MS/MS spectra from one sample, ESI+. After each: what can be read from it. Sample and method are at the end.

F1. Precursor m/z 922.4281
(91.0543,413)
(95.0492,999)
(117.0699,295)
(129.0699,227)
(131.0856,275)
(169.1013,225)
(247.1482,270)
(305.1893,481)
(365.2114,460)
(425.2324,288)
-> Small ions: 169.1013 C13H13+, 131.0856 C10H11+, 129.0699 C10H9+, 117.0699 C9H9+, 91.0543 C7H7+. Often a marker: 91.0543 (benzyl or tropylium); isomers are possible. Observed at 3.7 min.

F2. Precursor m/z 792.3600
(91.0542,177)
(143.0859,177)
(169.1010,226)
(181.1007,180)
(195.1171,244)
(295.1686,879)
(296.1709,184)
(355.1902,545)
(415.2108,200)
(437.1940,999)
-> Small ions: 169.1010 C13H13+, 143.0859 C11H11+, 91.0542 C7H7+. Often a marker: 91.0542 (benzyl or tropylium); isomers are possible. Observed at 3.7 min.

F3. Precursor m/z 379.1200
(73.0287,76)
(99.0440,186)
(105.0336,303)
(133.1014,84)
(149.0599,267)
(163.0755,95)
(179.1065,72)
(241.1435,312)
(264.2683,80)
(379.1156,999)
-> Small ions: 133.1014 C10H13+, 73.0287 C3H5O2+. Candidate ion formulas, none certain: C19H23O6S+ (score 0.42, explains 95%). Observed at 3.7 min.

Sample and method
Organism or sample type: Homo sapiens
Instrument: Q Exactive
This injection: material: feces; time: day 3; method: C18 reverse phase, positive ESI, Q Exactive; extract: ethanol-water (9:1)
